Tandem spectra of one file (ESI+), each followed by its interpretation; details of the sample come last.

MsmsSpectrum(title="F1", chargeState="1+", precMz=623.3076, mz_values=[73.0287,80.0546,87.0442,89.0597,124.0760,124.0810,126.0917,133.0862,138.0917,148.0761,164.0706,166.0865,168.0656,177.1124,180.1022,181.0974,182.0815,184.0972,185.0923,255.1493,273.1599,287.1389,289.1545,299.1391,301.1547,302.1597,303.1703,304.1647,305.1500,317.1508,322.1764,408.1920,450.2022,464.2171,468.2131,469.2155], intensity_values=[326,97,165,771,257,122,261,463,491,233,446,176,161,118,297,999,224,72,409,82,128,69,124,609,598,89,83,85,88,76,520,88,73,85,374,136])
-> Ion formula probably C33H43N4O8+. This ion alone may not settle the call. Retention 3.6 min.
Fragment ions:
73.0287 C3H5O2+
87.0442 C4H7O2+
124.0760 C7H10NO+
126.0917 C7H12NO+
138.0917 C8H12NO+
148.0761 C9H10NO+
164.0706 C9H10NO2+
166.0865 C9H12NO2+
168.0656 C8H10NO3+
180.1022 C10H14NO2+
181.0974 C9H13N2O2+
182.0815 C9H12NO3+
184.0972 C9H14NO3+
185.0923 C8H13N2O3+
255.1493 C16H19N2O+
273.1599 C16H21N2O2+
287.1389 C16H19N2O3+
289.1545 C16H21N2O3+
299.1391 C17H19N2O3+
301.1547 C17H21N2O3+
303.1703 C17H23N2O3+
305.1500 C16H21N2O4+
317.1508 C17H21N2O4+
322.1764 C16H24N3O4+
408.1920 C23H26N3O4+
450.2022 C25H28N3O5+ loss of C8H15NO3
464.2171 C26H30N3O5+ loss of C7H13NO3
468.2131 C25H30N3O6+ loss of C8H13NO2

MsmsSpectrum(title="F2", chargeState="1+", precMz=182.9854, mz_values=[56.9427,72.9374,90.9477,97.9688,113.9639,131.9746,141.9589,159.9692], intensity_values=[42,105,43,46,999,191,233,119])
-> Likely inorganic or metal-containing ion. Retention 3.8 min.

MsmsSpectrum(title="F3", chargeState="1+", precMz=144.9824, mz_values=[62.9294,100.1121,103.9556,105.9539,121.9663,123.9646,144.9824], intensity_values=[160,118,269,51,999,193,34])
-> Likely inorganic or metal-containing ion. Retention 4.4 min.

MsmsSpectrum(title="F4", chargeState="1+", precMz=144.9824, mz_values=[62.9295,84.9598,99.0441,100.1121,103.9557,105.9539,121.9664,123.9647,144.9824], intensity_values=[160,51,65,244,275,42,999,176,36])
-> Likely inorganic or metal-containing ion. Retention 4.1 min.

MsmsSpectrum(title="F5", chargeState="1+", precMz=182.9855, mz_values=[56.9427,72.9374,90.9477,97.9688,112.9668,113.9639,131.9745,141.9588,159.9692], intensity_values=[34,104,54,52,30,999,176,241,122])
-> Likely inorganic or metal-containing ion. Retention 4.1 min.

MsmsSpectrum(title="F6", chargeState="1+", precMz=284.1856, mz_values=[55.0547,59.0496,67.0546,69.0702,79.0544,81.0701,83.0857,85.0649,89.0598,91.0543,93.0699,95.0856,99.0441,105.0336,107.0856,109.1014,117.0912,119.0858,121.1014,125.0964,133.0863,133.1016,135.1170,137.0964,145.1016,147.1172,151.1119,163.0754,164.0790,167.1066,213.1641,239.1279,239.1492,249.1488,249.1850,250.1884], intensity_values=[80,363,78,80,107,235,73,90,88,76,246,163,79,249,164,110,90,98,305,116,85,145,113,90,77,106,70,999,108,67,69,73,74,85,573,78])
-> Ion C15H26NO4+, likely [M+NH4]+ of C15H22O4; structure open. Retention 3.9 min.
Fragment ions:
55.0547 C4H7+
59.0496 C3H7O+
67.0546 C5H7+
69.0702 C5H9+
79.0544 C6H7+
81.0701 C6H9+
83.0857 C6H11+
85.0649 C5H9O+ loss of C10H17NO3
91.0543 C7H7+ loss of C8H19NO4
93.0699 C7H9+ loss of C8H17NO4
95.0856 C7H11+ loss of C8H15NO4
99.0441 C5H7O2+ loss of C10H19NO2
105.0336 C7H5O+ loss of C8H21NO3
107.0856 C8H11+ loss of C7H15NO4
109.1014 C8H13+ loss of C7H13NO4
117.0912 C6H13O2+ loss of C9H13NO2
119.0858 C9H11+ loss of C6H15NO4
121.1014 C9H13+ loss of C6H13NO4
125.0964 C8H13O+ loss of C7H13NO3
133.1016 C10H13+ loss of C5H13NO4
135.1170 C10H15+ loss of C5H11NO4
137.0964 C9H13O+ loss of C6H13NO3
145.1016 C11H13+ loss of C4H13NO4
147.1172 C11H15+ loss of C4H11NO4
151.1119 C10H15O+ loss of C5H11NO3
167.1066 C10H15O2+ loss of C5H11NO2
239.1279 C13H19O4+ loss of C2H7N
249.1488 C15H21O3+ loss of H2O + NH3

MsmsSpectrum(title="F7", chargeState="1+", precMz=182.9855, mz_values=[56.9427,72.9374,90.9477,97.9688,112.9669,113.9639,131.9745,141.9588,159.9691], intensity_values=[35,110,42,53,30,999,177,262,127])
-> Likely inorganic or metal-containing ion. Retention 4.5 min.

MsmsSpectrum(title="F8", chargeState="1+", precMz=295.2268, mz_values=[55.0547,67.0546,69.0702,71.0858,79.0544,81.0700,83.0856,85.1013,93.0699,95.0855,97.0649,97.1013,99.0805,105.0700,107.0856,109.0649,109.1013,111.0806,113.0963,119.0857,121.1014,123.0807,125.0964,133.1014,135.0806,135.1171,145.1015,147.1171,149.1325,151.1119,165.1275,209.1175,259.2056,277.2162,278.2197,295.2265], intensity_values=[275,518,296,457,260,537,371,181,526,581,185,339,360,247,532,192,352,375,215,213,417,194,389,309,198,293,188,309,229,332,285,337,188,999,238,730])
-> Ion C18H31O3+, likely [M+H]+ of C18H30O3; structure open. Class: Fatty Acyls. Retention 4.1 min.
Fragment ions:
55.0547 C4H7+
67.0546 C5H7+
69.0702 C5H9+
71.0858 C5H11+
79.0544 C6H7+
81.0700 C6H9+
83.0856 C6H11+
85.1013 C6H13+
93.0699 C7H9+
95.0855 C7H11+
97.0649 C6H9O+ loss of C12H22O2
97.1013 C7H13+ loss of C11H18O3
99.0805 C6H11O+ loss of C12H20O2
105.0700 C8H9+ loss of C10H22O3
107.0856 C8H11+ loss of C10H20O3
109.0649 C7H9O+ loss of C11H22O2
109.1013 C8H13+ loss of C10H18O3
111.0806 C7H11O+ loss of C11H20O2
113.0963 C7H13O+ loss of C11H18O2
119.0857 C9H11+ loss of C9H20O3
121.1014 C9H13+ loss of C9H18O3
123.0807 C8H11O+ loss of C10H20O2
125.0964 C8H13O+ loss of C10H18O2
133.1014 C10H13+ loss of C8H18O3
135.0806 C9H11O+ loss of C9H20O2
135.1171 C10H15+ loss of C8H16O3
145.1015 C11H13+ loss of C7H18O3
147.1171 C11H15+ loss of C7H16O3
149.1325 C11H17+ loss of C7H14O3
151.1119 C10H15O+ loss of C8H16O2
165.1275 C11H17O+ loss of C7H14O2
209.1175 C12H17O3+ loss of C6H14
259.2056 C18H27O+ loss of 2 H2O
277.2162 C18H29O2+ loss of H2O
295.2265 C18H31O3+ (precursor)

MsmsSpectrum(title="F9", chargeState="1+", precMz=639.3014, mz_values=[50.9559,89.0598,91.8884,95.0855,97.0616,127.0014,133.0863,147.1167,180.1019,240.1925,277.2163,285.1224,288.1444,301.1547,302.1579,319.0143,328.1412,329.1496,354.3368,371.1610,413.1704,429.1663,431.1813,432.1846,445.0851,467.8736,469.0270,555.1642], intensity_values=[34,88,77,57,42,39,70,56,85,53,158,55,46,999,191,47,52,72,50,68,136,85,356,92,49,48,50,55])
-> Ion formula probably C33H43N4O9+. This ion alone may not settle the call. Retention 4.2 min.
Fragment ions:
95.0855 C7H11+
147.1167 C11H15+
180.1019 C10H14NO2+
277.2163 C18H29O2+
288.1444 C13H22NO6+
301.1547 C17H21N2O3+
329.1496 C18H21N2O4+
371.1610 C20H23N2O5+
413.1704 C22H25N2O6+
429.1663 C22H25N2O7+
431.1813 C22H27N2O7+

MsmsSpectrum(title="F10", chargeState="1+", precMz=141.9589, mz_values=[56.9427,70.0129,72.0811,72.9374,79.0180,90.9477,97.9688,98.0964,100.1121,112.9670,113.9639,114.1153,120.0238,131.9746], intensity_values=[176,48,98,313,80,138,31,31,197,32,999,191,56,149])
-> Likely inorganic or metal-containing ion. Retention 4.4 min.

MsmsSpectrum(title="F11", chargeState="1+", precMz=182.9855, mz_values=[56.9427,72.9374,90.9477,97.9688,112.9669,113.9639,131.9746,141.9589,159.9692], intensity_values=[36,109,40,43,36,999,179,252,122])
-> Likely inorganic or metal-containing ion. Retention 4.3 min.

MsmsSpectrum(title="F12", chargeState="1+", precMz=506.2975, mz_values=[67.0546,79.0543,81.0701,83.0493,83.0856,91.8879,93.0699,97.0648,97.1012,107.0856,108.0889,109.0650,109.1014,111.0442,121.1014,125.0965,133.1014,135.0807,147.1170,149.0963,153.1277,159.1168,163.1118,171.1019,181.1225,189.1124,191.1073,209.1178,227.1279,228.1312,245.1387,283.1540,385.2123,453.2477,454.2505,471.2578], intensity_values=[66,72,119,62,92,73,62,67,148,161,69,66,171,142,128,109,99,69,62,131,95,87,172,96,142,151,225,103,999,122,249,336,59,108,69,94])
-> Ion C24H44NO10+, likely [M+NH4]+ of C24H40O10; structure open. Retention 4.1 min.
Fragment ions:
67.0546 C5H7+
79.0543 C6H7+
81.0701 C6H9+
83.0493 C5H7O+
83.0856 C6H11+
93.0699 C7H9+
97.0648 C6H9O+
97.1012 C7H13+
107.0856 C8H11+
109.0650 C7H9O+
109.1014 C8H13+
111.0442 C6H7O2+
121.1014 C9H13+
125.0965 C8H13O+
133.1014 C10H13+
135.0807 C9H11O+
147.1170 C11H15+
149.0963 C10H13O+
153.1277 C10H17O+
159.1168 C12H15+
163.1118 C11H15O+
171.1019 C9H15O3+
181.1225 C11H17O2+
189.1124 C9H17O4+
191.1073 C12H15O2+
209.1178 C12H17O3+
227.1279 C12H19O4+
245.1387 C12H21O5+
283.1540 C15H23O5+
453.2477 C24H37O8+ loss of 2 H2O + NH3

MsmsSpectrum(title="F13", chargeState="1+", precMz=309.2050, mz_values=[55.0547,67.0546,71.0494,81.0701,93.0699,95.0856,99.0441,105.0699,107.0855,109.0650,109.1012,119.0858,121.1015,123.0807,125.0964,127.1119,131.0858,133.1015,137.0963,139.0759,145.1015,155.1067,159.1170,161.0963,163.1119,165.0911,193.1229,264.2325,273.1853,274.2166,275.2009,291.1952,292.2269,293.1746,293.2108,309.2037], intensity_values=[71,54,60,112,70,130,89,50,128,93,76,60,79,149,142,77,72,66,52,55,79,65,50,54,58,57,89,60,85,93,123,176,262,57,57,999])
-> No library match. Formula: undetermined. Losses from the precursor: H2O to 291.1952, 2 H2O to 273.1853. Fragments with one fitting formula: 163.1119 C11H15O+, 159.1170 C12H15+, 155.1067 C9H15O2+, 145.1015 C11H13+, 139.0759 C8H11O2+, 137.0963 C9H13O+, 133.1015 C10H13+, 131.0858 C10H11+, 127.1119 C8H15O+, 125.0964 C8H13O+, 123.0807 C8H11O+, 121.1015 C9H13+, 119.0858 C9H11+, 109.1012 C8H13+, 109.0650 C7H9O+, 107.0855 C8H11+, 105.0699 C8H9+, 99.0441 C5H7O2+, 95.0856 C7H11+, 93.0699 C7H9+, 81.0701 C6H9+, 71.0494 C4H7O+, 67.0546 C5H7+, 55.0547 C4H7+. Retention 4.3 min.

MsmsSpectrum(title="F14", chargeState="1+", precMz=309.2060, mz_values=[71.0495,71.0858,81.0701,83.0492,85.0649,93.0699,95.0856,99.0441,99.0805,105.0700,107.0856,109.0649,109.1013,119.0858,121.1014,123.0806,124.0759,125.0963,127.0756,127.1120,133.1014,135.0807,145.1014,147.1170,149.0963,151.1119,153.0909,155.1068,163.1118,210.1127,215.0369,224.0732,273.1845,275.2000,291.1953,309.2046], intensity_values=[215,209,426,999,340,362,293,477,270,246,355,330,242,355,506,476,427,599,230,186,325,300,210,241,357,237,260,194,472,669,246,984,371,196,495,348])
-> Ion formula C18H29O4+; adduct and structure open. This scan alone may not settle the call. Retention 3.6 min.
Fragment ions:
71.0495 C4H7O+
71.0858 C5H11+
81.0701 C6H9+
83.0492 C5H7O+
85.0649 C5H9O+
93.0699 C7H9+
95.0856 C7H11+
99.0441 C5H7O2+
99.0805 C6H11O+
105.0700 C8H9+
107.0856 C8H11+
109.0649 C7H9O+
109.1013 C8H13+
119.0858 C9H11+ loss of C9H18O4
121.1014 C9H13+ loss of C9H16O4
123.0806 C8H11O+ loss of C10H18O3
125.0963 C8H13O+ loss of C10H16O3
127.0756 C7H11O2+ loss of C11H18O2
127.1120 C8H15O+ loss of C10H14O3
133.1014 C10H13+ loss of C8H16O4
135.0807 C9H11O+ loss of C9H18O3
145.1014 C11H13+ loss of C7H16O4
147.1170 C11H15+ loss of C7H14O4
149.0963 C10H13O+ loss of C8H16O3
151.1119 C10H15O+ loss of C8H14O3
153.0909 C9H13O2+ loss of C9H16O2
155.1068 C9H15O2+ loss of C9H14O2
163.1118 C11H15O+ loss of C7H14O3
273.1845 C18H25O2+ loss of 2 H2O
291.1953 C18H27O3+ loss of H2O
309.2046 C18H29O4+ (precursor)

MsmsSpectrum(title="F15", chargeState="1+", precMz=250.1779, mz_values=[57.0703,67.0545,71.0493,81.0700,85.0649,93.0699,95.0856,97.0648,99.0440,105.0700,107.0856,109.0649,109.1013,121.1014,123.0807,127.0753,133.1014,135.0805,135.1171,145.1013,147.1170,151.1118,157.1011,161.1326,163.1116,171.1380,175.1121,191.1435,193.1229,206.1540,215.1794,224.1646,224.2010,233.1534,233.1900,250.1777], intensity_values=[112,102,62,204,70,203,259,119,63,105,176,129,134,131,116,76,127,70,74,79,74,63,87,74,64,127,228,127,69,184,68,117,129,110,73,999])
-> Tentatively 13-aminotridec-8-enoic acid, NCCCCC=CCCCCCCC(=O)O or a related isomer (C13H25NO2, [M+Na]+). Class: Fatty Acyls. This ion alone may not settle the call. Retention 4.3 min.
Fragment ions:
57.0703 C4H9+ loss of C9H16NNaO2
67.0545 C5H7+ loss of C8H18NNaO2
71.0493 C4H7O+ loss of C9H18NNaO
81.0700 C6H9+ loss of C7H16NNaO2
85.0649 C5H9O+ loss of C8H16NNaO
93.0699 C7H9+ loss of C6H16NNaO2
95.0856 C7H11+ loss of C6H14NNaO2
97.0648 C6H9O+ loss of C7H16NNaO
99.0440 C5H7O2+ loss of C8H18NNa
105.0700 C8H9+ loss of C5H16NNaO2
107.0856 C8H11+ loss of C5H14NNaO2
109.0649 C7H9O+ loss of C6H16NNaO
109.1013 C8H13+ loss of C5H12NNaO2
121.1014 C9H13+ loss of C4H12NNaO2
123.0807 C8H11O+ loss of C5H14NNaO
127.0753 C7H11O2+ loss of C6H14NNa
133.1014 C10H13+ loss of C3H12NNaO2
135.0805 C9H11O+ loss of C4H14NNaO
135.1171 C10H15+ loss of C3H10NNaO2
145.1013 C11H13+ loss of C2H12NNaO2
147.1170 C11H15+ loss of C2H10NNaO2
151.1118 C10H15O+ loss of C3H10NNaO
161.1326 C12H17+ loss of CH8NNaO2
163.1116 C11H15O+ loss of C2H10NNaO
171.1380 C10H19O2+ loss of C3H6NNa
191.1435 C13H19O+ loss of H6NNaO
250.1777 C13H25NNaO2+ (precursor)

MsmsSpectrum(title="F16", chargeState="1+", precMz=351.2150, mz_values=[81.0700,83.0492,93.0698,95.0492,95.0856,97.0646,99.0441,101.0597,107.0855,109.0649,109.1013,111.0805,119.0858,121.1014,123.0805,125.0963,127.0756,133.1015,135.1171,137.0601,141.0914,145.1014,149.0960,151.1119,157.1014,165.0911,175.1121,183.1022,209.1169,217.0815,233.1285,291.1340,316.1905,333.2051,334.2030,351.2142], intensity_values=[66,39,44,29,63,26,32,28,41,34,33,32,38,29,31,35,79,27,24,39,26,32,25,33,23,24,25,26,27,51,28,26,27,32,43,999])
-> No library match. Formula: undetermined. Losses from the precursor: H2O to 333.2051. Fragments with one fitting formula: 157.1014 C12H13+, 151.1119 C10H15O+, 149.0960 C10H13O+, 145.1014 C11H13+, 141.0914 C8H13O2+, 137.0601 C8H9O2+, 135.1171 C10H15+, 133.1015 C10H13+, 127.0756 C7H11O2+, 125.0963 C8H13O+, 123.0805 C8H11O+, 121.1014 C9H13+, 119.0858 C9H11+, 111.0805 C7H11O+, 109.1013 C8H13+, 109.0649 C7H9O+, 107.0855 C8H11+, 101.0597 C5H9O2+, 99.0441 C5H7O2+, 97.0646 C6H9O+, 95.0856 C7H11+, 95.0492 C6H7O+, 93.0698 C7H9+, 83.0492 C5H7O+, 81.0700 C6H9+. Retention 3.6 min.

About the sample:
Organism or sample type: Homo sapiens
Mass spectrometer: Q Exactive
Study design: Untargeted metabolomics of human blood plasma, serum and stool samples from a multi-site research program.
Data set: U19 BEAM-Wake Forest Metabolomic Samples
